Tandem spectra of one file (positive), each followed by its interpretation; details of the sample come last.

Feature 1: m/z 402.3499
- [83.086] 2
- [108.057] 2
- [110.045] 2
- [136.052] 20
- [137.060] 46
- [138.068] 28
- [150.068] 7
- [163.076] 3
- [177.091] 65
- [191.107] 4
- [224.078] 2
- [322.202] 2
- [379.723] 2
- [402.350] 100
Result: Ranked ion formulas (unconfirmed): C23H49NO2P+ (80% of fragment height). It comes off at 6.5 min.

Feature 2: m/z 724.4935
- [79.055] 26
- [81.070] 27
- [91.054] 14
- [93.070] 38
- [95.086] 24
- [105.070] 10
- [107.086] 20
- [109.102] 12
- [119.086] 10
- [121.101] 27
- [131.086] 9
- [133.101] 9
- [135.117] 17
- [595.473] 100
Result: Ion formula probably C38H72NNaO8P+. This ion alone may not settle the call. It comes off at 6.5 min.
Fragment ions: 595.473 C35H66NO4P+•; 135.117 C10H15+; 133.101 C10H13+; 131.086 C10H11+; 121.101 C9H13+; 119.086 C9H11+; 109.102 C8H13+; 107.086 C8H11+; 105.070 C8H9+; 95.086 C7H11+; 93.070 C7H9+; 91.054 C7H7+; 81.070 C6H9+; 79.055 C6H7+

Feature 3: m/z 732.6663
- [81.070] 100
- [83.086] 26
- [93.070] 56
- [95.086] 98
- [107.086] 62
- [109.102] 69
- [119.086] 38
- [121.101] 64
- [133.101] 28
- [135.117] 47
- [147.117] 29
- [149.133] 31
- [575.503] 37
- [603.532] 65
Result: Likely formula C50H82O2 ([M+NH4]+, ion C50H86NO2+). It comes off at 7.0 min.
Fragment ions: 149.133 C11H17+; 147.117 C11H15+; 135.117 C10H15+; 133.101 C10H13+; 121.101 C9H13+; 119.086 C9H11+; 109.102 C8H13+; 107.086 C8H11+; 95.086 C7H11+; 93.070 C7H9+; 83.086 C6H11+; 81.070 C6H9+

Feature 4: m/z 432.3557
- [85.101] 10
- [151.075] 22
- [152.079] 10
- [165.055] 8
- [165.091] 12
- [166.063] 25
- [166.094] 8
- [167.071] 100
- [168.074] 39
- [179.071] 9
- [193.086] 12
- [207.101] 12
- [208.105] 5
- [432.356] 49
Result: Ion formula C28H47O3+; adduct and structure open. The selected precursor is its M+1 isotope peak. It comes off at 6.5 min.

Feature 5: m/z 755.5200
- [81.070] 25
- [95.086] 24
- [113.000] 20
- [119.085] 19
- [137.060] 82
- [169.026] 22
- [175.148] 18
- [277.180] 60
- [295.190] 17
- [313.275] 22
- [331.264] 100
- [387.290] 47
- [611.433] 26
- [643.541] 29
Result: Fragments with one fitting formula: 119.085 C9H11+, 95.086 C7H11+, 81.070 C6H9+. It comes off at 6.4 min.

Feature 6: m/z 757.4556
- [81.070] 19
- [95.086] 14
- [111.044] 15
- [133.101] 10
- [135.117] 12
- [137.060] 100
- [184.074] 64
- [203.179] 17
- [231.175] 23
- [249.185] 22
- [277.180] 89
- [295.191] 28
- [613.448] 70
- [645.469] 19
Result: Fragments with one fitting formula: 135.117 C10H15+, 133.101 C10H13+, 111.044 C6H7O2+, 95.086 C7H11+, 81.070 C6H9+. Ranked ion formulas (unconfirmed): C43H65O11+ (95% of fragment height). It comes off at 7.1 min.

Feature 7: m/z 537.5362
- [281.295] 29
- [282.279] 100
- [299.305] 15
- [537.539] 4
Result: Likely N-[2-(hexadecanoylamino)ethyl]hexadecanamide, CCCCCCCCCCCCCCCC(=O)NCCNC(=O)CCCCCCCCCCCCCCC or a close isomer (C34H68N2O2, [M+H]+). Class: Fatty Acyls. It comes off at 7.1 min.
Fragment ions: 537.539 C34H69N2O2+ precursor; 299.305 C18H39N2O+; 282.279 C18H36NO+; 281.295 C18H37N2+
Possible structures for C34H68N2O2 [M+H]+ (probability): N-[2-(hexadecanoylamino)ethyl]hexadecanamide, CCCCCCCCCCCCCCCC(=O)NCCNC(=O)CCCCCCCCCCCCCCC (0.73); 2-hexyl-N-[2-(2-hexyldecanoylamino)ethyl]decanamide, CCCCCCCCC(CCCCCC)C(=O)NCCNC(=O)C(CCCCCC)CCCCCCCC (0.04); something else (0.23)

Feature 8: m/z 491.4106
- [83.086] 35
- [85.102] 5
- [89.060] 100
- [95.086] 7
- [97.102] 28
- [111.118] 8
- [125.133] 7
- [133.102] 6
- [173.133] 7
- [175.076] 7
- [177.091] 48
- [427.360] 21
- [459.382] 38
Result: Ion formula probably C31H55O4+. It comes off at 6.6 min.
Fragment ions: 177.091 C11H13O2+; 175.076 C11H11O2+; 173.133 C13H17+; 133.102 C10H13+; 125.133 C9H17+; 111.118 C8H15+; 97.102 C7H13+; 95.086 C7H11+; 85.102 C6H13+; 83.086 C6H11+

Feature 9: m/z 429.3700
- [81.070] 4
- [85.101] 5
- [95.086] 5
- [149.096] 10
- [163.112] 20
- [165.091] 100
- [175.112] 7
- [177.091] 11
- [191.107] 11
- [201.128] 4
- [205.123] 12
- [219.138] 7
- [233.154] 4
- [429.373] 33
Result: Fragments with one fitting formula: 163.112 C11H15O+, 149.096 C10H13O+, 85.101 C6H13+. It comes off at 7.0 min.

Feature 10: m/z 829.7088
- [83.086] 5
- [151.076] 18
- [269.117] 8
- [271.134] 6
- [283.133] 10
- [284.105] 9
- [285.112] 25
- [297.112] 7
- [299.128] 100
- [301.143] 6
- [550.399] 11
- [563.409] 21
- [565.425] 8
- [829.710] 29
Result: Ion formula probably C56H93O4+. It comes off at 6.7 min.
Fragment ions: 829.710 C56H93O4+ precursor; 565.425 C37H57O4+; 563.409 C37H55O4+; 301.143 C18H21O4+; 299.128 C18H19O4+; 297.112 C18H17O4+; 285.112 C17H17O4+; 283.133 C18H19O3+; 271.134 C17H19O3+; 269.117 C17H17O3+; 151.076 C9H11O2+; 83.086 C6H11+

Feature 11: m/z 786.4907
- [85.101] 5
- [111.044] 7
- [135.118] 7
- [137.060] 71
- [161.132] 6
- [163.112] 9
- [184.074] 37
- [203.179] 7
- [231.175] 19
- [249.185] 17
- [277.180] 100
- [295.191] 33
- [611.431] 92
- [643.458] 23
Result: Fragments with one fitting formula: 163.112 C11H15O+, 161.132 C12H17+, 135.118 C10H15+, 111.044 C6H7O2+, 85.101 C6H13+. It comes off at 6.4 min.

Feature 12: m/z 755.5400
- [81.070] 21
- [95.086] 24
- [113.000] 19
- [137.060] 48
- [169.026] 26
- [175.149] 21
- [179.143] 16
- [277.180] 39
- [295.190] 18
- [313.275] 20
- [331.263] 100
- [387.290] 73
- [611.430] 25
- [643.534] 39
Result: Fragments with one fitting formula: 95.086 C7H11+, 81.070 C6H9+. It comes off at 6.6 min.

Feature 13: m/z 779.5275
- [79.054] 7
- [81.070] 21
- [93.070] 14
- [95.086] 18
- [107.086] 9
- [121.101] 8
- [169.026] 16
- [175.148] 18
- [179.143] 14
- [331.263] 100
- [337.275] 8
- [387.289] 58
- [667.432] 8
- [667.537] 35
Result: Fragments with one fitting formula: 121.101 C9H13+, 107.086 C8H11+, 95.086 C7H11+, 93.070 C7H9+, 81.070 C6H9+, 79.054 C6H7+. It comes off at 6.5 min.

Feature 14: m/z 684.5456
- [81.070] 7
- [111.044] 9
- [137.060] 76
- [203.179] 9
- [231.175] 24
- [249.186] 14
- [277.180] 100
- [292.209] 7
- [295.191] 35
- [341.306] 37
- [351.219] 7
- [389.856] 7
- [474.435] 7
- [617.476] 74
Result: Likely formula C39H70O8 ([M+NH4]+, ion C39H74NO8+). This scan alone may not settle the call. It comes off at 6.5 min.
Fragment ions: 341.306 C21H41O3+; 295.191 C17H27O4+; 277.180 C17H25O3+; 249.186 C16H25O2+; 231.175 C16H23O+; 203.179 C15H23+; 137.060 C8H9O2+; 111.044 C6H7O2+; 81.070 C6H9+

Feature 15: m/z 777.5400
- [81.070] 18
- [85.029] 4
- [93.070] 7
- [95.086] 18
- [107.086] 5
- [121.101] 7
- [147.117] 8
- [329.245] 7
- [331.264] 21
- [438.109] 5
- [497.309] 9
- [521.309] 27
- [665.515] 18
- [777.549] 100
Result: Fragments with one fitting formula: 147.117 C11H15+, 121.101 C9H13+, 107.086 C8H11+, 95.086 C7H11+, 93.070 C7H9+, 85.029 C4H5O2+, 81.070 C6H9+. It comes off at 7.1 min.

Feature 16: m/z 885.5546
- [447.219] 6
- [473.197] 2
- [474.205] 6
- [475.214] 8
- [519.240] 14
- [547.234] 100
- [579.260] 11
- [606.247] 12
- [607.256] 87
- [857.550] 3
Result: Tentatively Pheophytin-b, C=Cc1c(C)c2cc3nc(c4c5[nH]c(cc6nc(cc1[nH]2)C(C=O)=C6CC)c(C)c5C(=O)C4C(=O)OC)C(CCC(=O)OCC=C(C)CCCC(C)CCCC(C)CCCC(C)C)C3C or a related isomer (C55H72N4O6, [M+H]+). Class: Tetrapyrroles and derivatives. It comes off at 6.9 min.
Fragment ions: 607.256 C35H35N4O6+; 606.247 C35H34N4O6+•; 579.260 C34H35N4O5+; 547.234 C33H31N4O4+; 519.240 C32H31N4O3+; 475.214 C30H27N4O2+; 447.219 C29H27N4O+
Possible structures for C55H72N4O6 [M+H]+ (probability): Pheophytin-b, C=Cc1c(C)c2cc3nc(c4c5[nH]c(cc6nc(cc1[nH]2)C(C=O)=C6CC)c(C)c5C(=O)C4C(=O)OC)C(CCC(=O)OCC=C(C)CCCC(C)CCCC(C)CCCC(C)C)C3C (0.65); something else (0.35)

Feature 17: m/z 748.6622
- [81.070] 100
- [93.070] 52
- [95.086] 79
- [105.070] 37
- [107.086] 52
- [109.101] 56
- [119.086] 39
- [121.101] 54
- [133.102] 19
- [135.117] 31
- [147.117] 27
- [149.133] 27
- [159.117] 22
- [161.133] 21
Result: Ion formula probably C50H86NO3+. It comes off at 6.4 min.
Fragment ions: 161.133 C12H17+; 159.117 C12H15+; 149.133 C11H17+; 147.117 C11H15+; 135.117 C10H15+; 133.102 C10H13+; 121.101 C9H13+; 119.086 C9H11+; 109.101 C8H13+; 107.086 C8H11+; 105.070 C8H9+; 95.086 C7H11+; 93.070 C7H9+; 81.070 C6H9+

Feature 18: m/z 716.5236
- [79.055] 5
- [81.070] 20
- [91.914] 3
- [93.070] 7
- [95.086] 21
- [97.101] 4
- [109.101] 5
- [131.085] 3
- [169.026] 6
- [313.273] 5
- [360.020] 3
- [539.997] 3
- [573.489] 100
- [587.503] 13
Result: Likely formula C39H71O8P ([M+NH4]+, ion C39H75NO8P+). It comes off at 6.8 min.
Fragment ions: 587.503 C38H67O4+ (CH8NO4P lost); 573.489 C37H65O4+ (C2H10NO4P lost); 313.273 C19H37O3+; 169.026 C4H10O5P+; 109.101 C8H13+; 97.101 C7H13+; 95.086 C7H11+; 93.070 C7H9+; 81.070 C6H9+; 79.055 C6H7+
Possible structures for C39H71O8P [M+NH4]+ (probability): CCC=CCC=CCC=CCCCCCCCC(=O)OC(COC(=O)CCCCCCCCCCCCCCC)COP(=O)(O)OCC (0.30); CCC=CCC=CCC=CCCCCCCCCCC(=O)OC(COC(=O)CCCCCCCCCCCCC)COP(=O)(O)OCC (0.05); CCC=CCC=CCC=CCCCCCCCC(=O)OCC(COP(=O)(O)OCC)OC(=O)CCCCCCCCCCCCCCC (in silico) (0.04); something else (0.61)

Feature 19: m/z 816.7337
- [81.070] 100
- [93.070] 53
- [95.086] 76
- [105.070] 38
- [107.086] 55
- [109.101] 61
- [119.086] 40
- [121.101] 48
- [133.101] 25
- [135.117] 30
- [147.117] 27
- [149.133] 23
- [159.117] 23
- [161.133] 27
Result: Fragments with one fitting formula: 161.133 C12H17+, 159.117 C12H15+, 149.133 C11H17+, 147.117 C11H15+, 135.117 C10H15+, 133.101 C10H13+, 121.101 C9H13+, 119.086 C9H11+, 109.101 C8H13+, 107.086 C8H11+, 105.070 C8H9+, 95.086 C7H11+, 93.070 C7H9+, 81.070 C6H9+. It comes off at 6.9 min.

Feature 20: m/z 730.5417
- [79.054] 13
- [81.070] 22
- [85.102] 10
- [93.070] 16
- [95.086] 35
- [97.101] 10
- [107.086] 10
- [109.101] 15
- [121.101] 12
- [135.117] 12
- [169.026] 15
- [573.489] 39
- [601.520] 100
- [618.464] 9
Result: Ion formula probably C40H77NO8P+. It comes off at 6.7 min.
Fragment ions: 618.464 C37H65NO4P+ (C3H12O4 lost); 601.520 C39H69O4+ (CH8NO4P lost); 573.489 C37H65O4+ (C3H12NO4P lost); 169.026 C4H10O5P+; 135.117 C10H15+; 121.101 C9H13+; 109.101 C8H13+; 107.086 C8H11+; 97.101 C7H13+; 95.086 C7H11+; 93.070 C7H9+; 85.102 C6H13+; 81.070 C6H9+; 79.054 C6H7+

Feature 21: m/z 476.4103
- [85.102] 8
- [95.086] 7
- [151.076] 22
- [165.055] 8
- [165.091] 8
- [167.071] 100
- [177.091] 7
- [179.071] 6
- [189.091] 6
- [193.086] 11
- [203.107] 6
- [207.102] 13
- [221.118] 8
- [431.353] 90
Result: Ion formula probably C30H54NO3+. The call may need more than this one scan. It comes off at 6.5 min.
Fragment ions: 431.353 C28H47O3+ (C2H7N lost); 221.118 C13H17O3+; 207.102 C12H15O3+; 203.107 C13H15O2+; 193.086 C11H13O3+; 189.091 C12H13O2+; 179.071 C10H11O3+; 177.091 C11H13O2+; 167.071 C9H11O3+; 165.091 C10H13O2+; 165.055 C9H9O3+; 151.076 C9H11O2+; 95.086 C7H11+; 85.102 C6H13+

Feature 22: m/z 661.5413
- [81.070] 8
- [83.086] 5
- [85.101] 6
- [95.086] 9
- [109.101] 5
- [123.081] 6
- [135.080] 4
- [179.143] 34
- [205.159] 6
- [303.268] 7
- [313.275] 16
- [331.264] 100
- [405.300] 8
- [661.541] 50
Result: Ranked ion formulas (unconfirmed): C41H73O6+ (100% of fragment height). If right, neutral C41H72O6, [M+H]+. Assuming C41H73O6+: assigned ions: 405.300 C25H41O4+, 331.264 C22H35O2+, 313.275 C19H37O3+, 303.268 C21H35O+, 205.159 C14H21O+, 179.143 C12H19O+, 135.080 C9H11O+, 123.081 C8H11O+, 109.101 C8H13+, 95.086 C7H11+, 85.101 C6H13+, 83.086 C6H11+, 81.070 C6H9+. It comes off at 6.9 min.

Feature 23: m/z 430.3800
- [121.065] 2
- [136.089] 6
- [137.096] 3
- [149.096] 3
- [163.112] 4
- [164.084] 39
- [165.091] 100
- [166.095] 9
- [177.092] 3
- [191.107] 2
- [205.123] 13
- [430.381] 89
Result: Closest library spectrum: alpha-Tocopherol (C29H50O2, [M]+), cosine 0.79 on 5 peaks; too weak to name it. It comes off at 6.9 min.

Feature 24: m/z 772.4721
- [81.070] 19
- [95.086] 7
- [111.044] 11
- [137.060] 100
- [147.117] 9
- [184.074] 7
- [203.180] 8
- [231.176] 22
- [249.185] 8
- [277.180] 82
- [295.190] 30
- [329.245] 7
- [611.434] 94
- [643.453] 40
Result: Fragments with one fitting formula: 147.117 C11H15+, 111.044 C6H7O2+, 95.086 C7H11+, 81.070 C6H9+. It comes off at 6.6 min.

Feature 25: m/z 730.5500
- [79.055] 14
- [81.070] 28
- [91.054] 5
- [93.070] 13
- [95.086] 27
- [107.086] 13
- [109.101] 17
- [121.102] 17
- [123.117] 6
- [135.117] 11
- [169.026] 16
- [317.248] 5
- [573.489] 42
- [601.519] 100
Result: Fragments with one fitting formula: 135.117 C10H15+, 123.117 C9H15+, 121.102 C9H13+, 109.101 C8H13+, 107.086 C8H11+, 95.086 C7H11+, 93.070 C7H9+, 91.054 C7H7+, 81.070 C6H9+, 79.055 C6H7+. Ranked ion formulas (unconfirmed): C40H76NO10+ (92% of fragment height). It comes off at 7.0 min.

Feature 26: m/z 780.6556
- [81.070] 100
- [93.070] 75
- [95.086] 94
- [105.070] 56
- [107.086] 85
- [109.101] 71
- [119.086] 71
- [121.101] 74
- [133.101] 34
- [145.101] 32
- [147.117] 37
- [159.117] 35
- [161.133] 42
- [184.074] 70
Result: Fragments with one fitting formula: 161.133 C12H17+, 159.117 C12H15+, 147.117 C11H15+, 145.101 C11H13+, 133.101 C10H13+, 121.101 C9H13+, 119.086 C9H11+, 109.101 C8H13+, 107.086 C8H11+, 105.070 C8H9+, 95.086 C7H11+, 93.070 C7H9+, 81.070 C6H9+. It comes off at 6.5 min.

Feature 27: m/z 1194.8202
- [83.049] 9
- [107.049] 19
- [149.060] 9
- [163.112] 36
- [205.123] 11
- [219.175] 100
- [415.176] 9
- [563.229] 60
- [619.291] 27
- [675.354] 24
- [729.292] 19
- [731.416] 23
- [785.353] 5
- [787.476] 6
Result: [M+NH4]+ of C73H108O12, probably Antioxidant 1010, CC(C)(C)c1cc(CCC(=O)OCC(COC(=O)CCc2cc(C(C)(C)C)c(O)c(C(C)(C)C)c2)(COC(=O)CCc2cc(C(C)(C)C)c(O)c(C(C)(C)C)c2)COC(=O)CCc2cc(C(C)(C)C)c(O)c(C(C)(C)C)c2)cc(C(C)(C)C)c1O. It comes off at 6.7 min.
Fragment ions: 787.476 C48H67O9+; 785.353 C45H53O12+; 731.416 C44H59O9+; 729.292 C41H45O12+; 675.354 C40H51O9+; 415.176 C23H27O7+; 219.175 C15H23O+; 205.123 C13H17O2+; 163.112 C11H15O+; 149.060 C9H9O2+; 107.049 C7H7O+ hydroxybenzyl; 83.049 C5H7O+
Possible structures for C73H108O12 [M+NH4]+ (probability): Antioxidant 1010, CC(C)(C)c1cc(CCC(=O)OCC(COC(=O)CCc2cc(C(C)(C)C)c(O)c(C(C)(C)C)c2)(COC(=O)CCc2cc(C(C)(C)C)c(O)c(C(C)(C)C)c2)COC(=O)CCc2cc(C(C)(C)C)c(O)c(C(C)(C)C)c2)cc(C(C)(C)C)c1O (0.85); something else (0.15)

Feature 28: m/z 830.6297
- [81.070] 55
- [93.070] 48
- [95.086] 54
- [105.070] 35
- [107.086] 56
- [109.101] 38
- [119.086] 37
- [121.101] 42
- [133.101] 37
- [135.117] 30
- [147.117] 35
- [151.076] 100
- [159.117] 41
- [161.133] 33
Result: Fragments with one fitting formula: 161.133 C12H17+, 159.117 C12H15+, 147.117 C11H15+, 135.117 C10H15+, 133.101 C10H13+, 121.101 C9H13+, 119.086 C9H11+, 109.101 C8H13+, 107.086 C8H11+, 105.070 C8H9+, 95.086 C7H11+, 93.070 C7H9+, 81.070 C6H9+. It comes off at 7.0 min.

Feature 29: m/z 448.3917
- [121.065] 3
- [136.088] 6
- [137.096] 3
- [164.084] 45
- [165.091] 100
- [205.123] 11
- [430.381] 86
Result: Precursor loses H2O to 430.381. Ranked ion formulas (unconfirmed): C27H50N3O2+ (97% of fragment height). It comes off at 6.5 min.

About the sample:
Species: Cucumis melo (melon)
MS platform: Q Exactive
This injection: material: leaves; treatment: co-inoculation Pseudomonas chlororaphis 1606 + Bacillus subtilis 3610; time: 5 days
Dataset: bacterized leaves
Tags: Leaves changes after bacterization
